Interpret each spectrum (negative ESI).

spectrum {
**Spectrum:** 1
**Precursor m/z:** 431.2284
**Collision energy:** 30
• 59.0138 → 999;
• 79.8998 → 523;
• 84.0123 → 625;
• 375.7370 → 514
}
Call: Ion formula probably C21H35O9-. A better scan would help confirm this. Some main peaks are unassigned, so the spectrum may be mixed. Observed at 1600 s.

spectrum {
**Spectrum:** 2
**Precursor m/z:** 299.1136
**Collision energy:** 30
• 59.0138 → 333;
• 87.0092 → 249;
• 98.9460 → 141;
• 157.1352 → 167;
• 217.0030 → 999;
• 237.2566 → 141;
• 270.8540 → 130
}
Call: Ion formula probably C14H19O7-. This ion alone may not settle the call. Some main peaks are unassigned, so the spectrum may be mixed. The spectrum may be mixed. Observed at 1600 s.

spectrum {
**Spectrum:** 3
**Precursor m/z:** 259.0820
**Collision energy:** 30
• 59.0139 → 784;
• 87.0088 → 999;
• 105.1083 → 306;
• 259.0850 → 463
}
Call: Ion C11H15O7-, likely [M-H]- of C11H16O7; structure open. The spectrum may be mixed. Observed at 1603 s.
Fragment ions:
  m/z 259.0850 precursor
  m/z 87.0088 C3H3O3- (loss of C8H12O4)
  m/z 59.0139 C2H3O2-
Possible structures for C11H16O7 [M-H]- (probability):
  CC(=O)C1(O)OC(C)C(O)(C(C)=O)C1(O)C(C)=O 0.17
  CC(=O)OC1C(C)OC(O)(C(C)=O)C1(O)C(C)=O 0.07
  CC(=O)OC1C(C)OC(O)(C(C)=O)C1OC(C)=O 0.05
  not listed 0.71

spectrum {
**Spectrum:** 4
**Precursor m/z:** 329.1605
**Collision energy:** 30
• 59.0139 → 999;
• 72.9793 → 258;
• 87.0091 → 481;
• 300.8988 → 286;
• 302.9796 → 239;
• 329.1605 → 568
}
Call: Ion formula probably C16H25O7-. Observed at 1601 s.
Fragment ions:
  m/z 329.1605 precursor
  m/z 87.0091 C3H3O3-
  m/z 59.0139 C2H3O2-

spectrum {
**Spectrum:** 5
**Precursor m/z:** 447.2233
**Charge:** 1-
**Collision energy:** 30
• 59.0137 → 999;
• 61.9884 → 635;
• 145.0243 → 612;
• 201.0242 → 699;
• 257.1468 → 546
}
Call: Ion formula probably C21H35O10-. The spectrum may be mixed. Observed at 1601 s.

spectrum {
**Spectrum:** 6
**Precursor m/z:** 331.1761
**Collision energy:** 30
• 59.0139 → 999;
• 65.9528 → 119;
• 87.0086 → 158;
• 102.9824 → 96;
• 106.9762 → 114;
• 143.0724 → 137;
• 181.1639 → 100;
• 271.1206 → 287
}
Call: Ion formula C16H27O7-; adduct and structure open. A better scan would help confirm this. The spectrum may be mixed. Observed at 1600 s.
Fragment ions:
  m/z 87.0086 C3H3O3-
  m/z 59.0139 C2H3O2-

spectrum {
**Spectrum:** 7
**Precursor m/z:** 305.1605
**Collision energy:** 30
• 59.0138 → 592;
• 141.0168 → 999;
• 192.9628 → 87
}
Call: Ion formula C14H25O7-; adduct and structure open. This ion alone may not settle the call. Some main peaks are unassigned, so the spectrum may be mixed. The spectrum may be mixed. Observed at 1602 s.

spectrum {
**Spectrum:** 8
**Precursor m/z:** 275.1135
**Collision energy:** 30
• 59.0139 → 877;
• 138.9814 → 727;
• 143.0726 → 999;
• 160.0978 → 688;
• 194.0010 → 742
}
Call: Ion formula probably C12H19O7-. A better scan would help confirm this. The spectrum may be mixed. Observed at 1601 s.

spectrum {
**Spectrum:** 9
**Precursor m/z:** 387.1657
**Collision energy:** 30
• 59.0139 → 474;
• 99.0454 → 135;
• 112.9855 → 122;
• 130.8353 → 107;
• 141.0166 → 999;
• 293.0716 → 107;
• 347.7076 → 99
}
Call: Ion formula probably C18H27O9-. A better scan would help confirm this. Some main peaks are unassigned, so the spectrum may be mixed. The spectrum may be mixed. Observed at 1602 s.

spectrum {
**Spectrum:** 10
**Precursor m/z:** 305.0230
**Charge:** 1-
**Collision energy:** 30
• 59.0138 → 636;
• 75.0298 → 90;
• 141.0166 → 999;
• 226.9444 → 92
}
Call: Reads as salt cluster ion (C8H12O8Na3-). A better scan would help confirm this. The spectrum may be mixed. Observed at 1601 s.

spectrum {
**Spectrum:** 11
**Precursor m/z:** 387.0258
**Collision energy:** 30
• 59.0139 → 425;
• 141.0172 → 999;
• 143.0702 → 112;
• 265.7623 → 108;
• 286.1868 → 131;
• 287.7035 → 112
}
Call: Reads as salt cluster ion (C10H15O10Na4-). The spectrum may be mixed. Observed at 1601 s.

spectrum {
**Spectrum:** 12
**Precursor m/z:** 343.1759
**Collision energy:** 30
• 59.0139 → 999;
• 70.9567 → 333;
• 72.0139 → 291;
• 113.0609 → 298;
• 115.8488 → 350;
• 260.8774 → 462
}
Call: Ion formula probably C17H27O7-. The spectrum may be mixed. Observed at 1602 s.

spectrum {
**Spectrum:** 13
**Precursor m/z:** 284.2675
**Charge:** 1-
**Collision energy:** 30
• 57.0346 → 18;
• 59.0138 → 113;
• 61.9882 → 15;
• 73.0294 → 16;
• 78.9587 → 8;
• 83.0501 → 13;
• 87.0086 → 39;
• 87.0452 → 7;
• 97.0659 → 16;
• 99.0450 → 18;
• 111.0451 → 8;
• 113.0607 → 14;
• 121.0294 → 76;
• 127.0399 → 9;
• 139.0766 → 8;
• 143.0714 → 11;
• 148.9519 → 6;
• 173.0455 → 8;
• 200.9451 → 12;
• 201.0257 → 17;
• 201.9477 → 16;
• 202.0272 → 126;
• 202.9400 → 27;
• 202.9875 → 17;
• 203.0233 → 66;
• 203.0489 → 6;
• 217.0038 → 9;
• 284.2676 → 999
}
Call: Ion formula probably C18H35O2-. What was isolated is the M+1 isotope of that ion. Observed at 1600 s.

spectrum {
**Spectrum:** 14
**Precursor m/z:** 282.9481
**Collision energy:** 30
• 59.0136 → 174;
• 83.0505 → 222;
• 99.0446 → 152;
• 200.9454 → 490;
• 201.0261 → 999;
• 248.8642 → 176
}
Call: No annotation. The spectrum may be mixed. Observed at 1603 s.

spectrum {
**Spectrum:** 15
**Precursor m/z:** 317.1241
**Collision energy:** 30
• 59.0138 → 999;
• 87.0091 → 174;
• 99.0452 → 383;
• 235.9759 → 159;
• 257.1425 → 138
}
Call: Ion formula C14H21O8-; adduct and structure open. A better scan would help confirm this. The spectrum may be mixed. Observed at 1600 s.
Fragment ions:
  m/z 99.0452 C5H7O2-
  m/z 87.0091 C3H3O3-
  m/z 59.0138 C2H3O2-

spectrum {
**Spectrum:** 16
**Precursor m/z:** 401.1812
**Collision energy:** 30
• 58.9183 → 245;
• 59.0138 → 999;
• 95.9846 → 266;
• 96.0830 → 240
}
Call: Ion formula probably C19H29O9-. The spectrum may be mixed. Observed at 1603 s.
Fragment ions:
  m/z 95.9846 C4O3-•
  m/z 59.0138 C2H3O2-

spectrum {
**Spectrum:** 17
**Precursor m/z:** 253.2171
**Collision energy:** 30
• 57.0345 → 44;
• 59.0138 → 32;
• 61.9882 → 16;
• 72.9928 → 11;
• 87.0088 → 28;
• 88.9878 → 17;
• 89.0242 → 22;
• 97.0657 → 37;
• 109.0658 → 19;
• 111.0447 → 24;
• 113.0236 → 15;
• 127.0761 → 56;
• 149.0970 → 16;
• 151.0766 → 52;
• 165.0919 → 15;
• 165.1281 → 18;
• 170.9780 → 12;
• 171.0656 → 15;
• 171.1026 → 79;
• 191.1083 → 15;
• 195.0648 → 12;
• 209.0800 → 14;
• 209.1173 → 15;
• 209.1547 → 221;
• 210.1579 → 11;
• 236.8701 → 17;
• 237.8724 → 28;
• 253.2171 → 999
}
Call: Ion C16H29O2-, likely [M-H]- of C16H30O2; structure open. The spectrum may be mixed. Observed at 1603 s.
Fragment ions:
  m/z 253.2171 precursor
  m/z 209.1547 C13H21O2- (loss of C3H8)
  m/z 165.1281 C11H17O- (loss of C5H12O)
  m/z 127.0761 C7H11O2- (loss of C9H18)
  m/z 111.0447 C6H7O2- (loss of C10H22)
  m/z 109.0658 C7H9O- (loss of C9H20O)
  m/z 97.0657 C6H9O- (loss of C10H20O)
  m/z 59.0138 C2H3O2- (loss of C14H26)
  m/z 57.0345 C3H5O- (loss of C13H24O)

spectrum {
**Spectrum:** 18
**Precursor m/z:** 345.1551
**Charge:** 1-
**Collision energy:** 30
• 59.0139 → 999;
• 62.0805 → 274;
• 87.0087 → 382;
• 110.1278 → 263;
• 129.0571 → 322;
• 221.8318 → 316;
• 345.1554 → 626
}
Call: Ion formula C16H25O8-; adduct and structure open. A better scan would help confirm this. Observed at 1601 s.
Fragment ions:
  m/z 345.1554 precursor
  m/z 87.0087 C3H3O3-
  m/z 59.0139 C2H3O2-

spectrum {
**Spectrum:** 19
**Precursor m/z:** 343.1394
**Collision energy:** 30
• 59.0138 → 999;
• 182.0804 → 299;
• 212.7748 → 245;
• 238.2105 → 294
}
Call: Ion formula probably C16H23O8-. The spectrum may be mixed. Observed at 1602 s.
Fragment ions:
  m/z 59.0138 C2H3O2-

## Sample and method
Instrument: Thermo Orbitrap ID-X Tribrid
Preparation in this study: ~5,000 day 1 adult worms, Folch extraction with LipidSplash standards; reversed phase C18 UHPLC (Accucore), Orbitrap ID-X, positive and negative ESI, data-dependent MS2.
Method: negative mode lipidomics, C18
Run type: pooled QC
Sample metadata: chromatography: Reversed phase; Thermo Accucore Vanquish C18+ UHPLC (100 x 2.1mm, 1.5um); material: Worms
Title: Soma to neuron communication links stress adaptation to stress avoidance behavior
